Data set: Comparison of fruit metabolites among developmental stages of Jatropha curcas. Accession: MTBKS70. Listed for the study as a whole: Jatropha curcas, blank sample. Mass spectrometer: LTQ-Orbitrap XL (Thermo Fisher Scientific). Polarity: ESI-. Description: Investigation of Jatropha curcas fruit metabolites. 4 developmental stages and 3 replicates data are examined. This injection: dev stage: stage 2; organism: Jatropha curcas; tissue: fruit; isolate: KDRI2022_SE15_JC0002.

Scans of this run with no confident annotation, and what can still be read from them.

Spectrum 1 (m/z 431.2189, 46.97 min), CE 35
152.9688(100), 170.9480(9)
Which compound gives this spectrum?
Best ion formula, uncertain: C21H36O7P-. A better scan would help confirm this. Much of the strong signal is not assigned to this ion.

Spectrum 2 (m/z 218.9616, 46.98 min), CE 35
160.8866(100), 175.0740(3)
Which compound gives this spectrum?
The ion is C8H5Cl2O3-. A better scan would help confirm this. Much of the strong signal is not assigned to this ion.

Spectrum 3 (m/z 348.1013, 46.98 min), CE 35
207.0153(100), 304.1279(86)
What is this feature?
[M-H]- of C16H19N3O4S; a weak lead is Ampicillin, CC1(C)SC2C(NC(=O)C(N)c3ccccc3)C(=O)N2C1C(=O)O or something close to it. A better scan would help confirm this. Confidence 0.56.
Assigned peaks: 304.1279 C15H18N3O4- loss of CS
Candidates for C16H19N3O4S [M-H]-, with the chance of each: 0.56 Ampicillin, CC1(C)SC2C(NC(=O)C(N)c3ccccc3)C(=O)N2C1C(=O)O; 0.06 CC1(C)SC2CN(NC(=O)Cc3ccccc3)C(=O)N2C1C(=O)O; 0.06 Penicillin T, CC1(C)SC2C(NC(=O)Cc3ccc(N)cc3)C(=O)N2C1C(=O)O; 0.04 cephradine, CC1=C(C(=O)O)N2C(=O)C(NC(=O)C(N)C3=CCC=CC3)C2SC1; 0.28 not listed

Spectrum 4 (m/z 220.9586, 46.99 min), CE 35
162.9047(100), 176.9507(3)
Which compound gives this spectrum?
Best ion formula, uncertain: C8H5Cl2O3-. What was isolated is the M+2 isotope of that ion.

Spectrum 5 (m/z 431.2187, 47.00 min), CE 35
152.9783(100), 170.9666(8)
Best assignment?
Best ion formula, uncertain: C21H36O7P-. A better scan would help confirm this. Much of the strong signal is not assigned to this ion.

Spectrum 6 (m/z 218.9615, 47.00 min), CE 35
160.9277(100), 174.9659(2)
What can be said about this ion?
The ion is C8H5Cl2O3-. A better scan would help confirm this. Much of the strong signal is not assigned to this ion.

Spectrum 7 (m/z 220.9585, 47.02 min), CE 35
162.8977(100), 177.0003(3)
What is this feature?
Best ion formula, uncertain: C8H5Cl2O3-. What was isolated is the M+2 isotope of that ion.

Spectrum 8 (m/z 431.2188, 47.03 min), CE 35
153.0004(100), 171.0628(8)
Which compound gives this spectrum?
Best ion formula, uncertain: C21H36O7P-. A better scan would help confirm this. Much of the strong signal is not assigned to this ion.

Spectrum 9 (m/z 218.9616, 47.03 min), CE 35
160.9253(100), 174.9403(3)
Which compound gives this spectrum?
Best ion formula, uncertain: C8H5Cl2O3-. A better scan would help confirm this. Much of the strong signal is not assigned to this ion.

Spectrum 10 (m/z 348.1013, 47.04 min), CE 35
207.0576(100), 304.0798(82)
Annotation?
[M-H]- of C16H19N3O4S; a weak lead is Ampicillin, CC1(C)SC2C(NC(=O)C(N)c3ccccc3)C(=O)N2C1C(=O)O or something close to it. Confidence 0.64.
Assigned peaks: 207.0576 C13H7N2O- loss of C3H11NO3S
Candidates for C16H19N3O4S [M-H]-, with the chance of each: 0.34 Ampicillin, CC1(C)SC2C(NC(=O)C(N)c3ccccc3)C(=O)N2C1C(=O)O; 0.04 Penicillin T, CC1(C)SC2C(NC(=O)Cc3ccc(N)cc3)C(=O)N2C1C(=O)O; 0.62 not listed

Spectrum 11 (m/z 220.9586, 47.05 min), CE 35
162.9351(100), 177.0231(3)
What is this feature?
[M-H]- of C8H6Cl2O3; best candidate, uncertain: 2,4-Dichlorophenoxyacetic acid, O=C(O)COc1ccc(Cl)cc1Cl. Likely class: Benzene and substituted derivatives. What was isolated is the M+2 isotope of that ion. Confidence 0.61.

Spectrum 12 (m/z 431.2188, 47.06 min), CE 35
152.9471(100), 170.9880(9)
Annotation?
Best ion formula, uncertain: C21H36O7P-. A better scan would help confirm this. Much of the strong signal is not assigned to this ion.

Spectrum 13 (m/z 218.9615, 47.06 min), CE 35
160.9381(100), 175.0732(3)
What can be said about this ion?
The ion is C8H5Cl2O3-. A better scan would help confirm this. Much of the strong signal is not assigned to this ion.

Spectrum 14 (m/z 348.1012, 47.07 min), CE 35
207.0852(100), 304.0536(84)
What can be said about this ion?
[M-H]- of C16H19N3O4S; a weak lead is Ampicillin, CC1(C)SC2C(NC(=O)C(N)c3ccccc3)C(=O)N2C1C(=O)O or something close to it. A better scan would help confirm this. Confidence 0.68.
Assigned peaks: 207.0852 C12H15OS- loss of C4H3N3O3
Candidates for C16H19N3O4S [M-H]-, with the chance of each: 0.68 Ampicillin, CC1(C)SC2C(NC(=O)C(N)c3ccccc3)C(=O)N2C1C(=O)O; 0.03 Penicillin T, CC1(C)SC2C(NC(=O)Cc3ccc(N)cc3)C(=O)N2C1C(=O)O; 0.29 not listed

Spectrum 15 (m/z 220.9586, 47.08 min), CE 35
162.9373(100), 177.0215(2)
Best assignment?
[M-H]- of C8H6Cl2O3; best candidate, uncertain: 2,4-Dichlorophenoxyacetic acid, O=C(O)COc1ccc(Cl)cc1Cl. Likely class: Benzene and substituted derivatives. What was isolated is the M+2 isotope of that ion. Confidence 0.61.

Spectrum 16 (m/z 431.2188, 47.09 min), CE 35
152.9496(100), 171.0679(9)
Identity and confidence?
Best ion formula, uncertain: C21H36O7P-. A better scan would help confirm this. Much of the strong signal is not assigned to this ion.
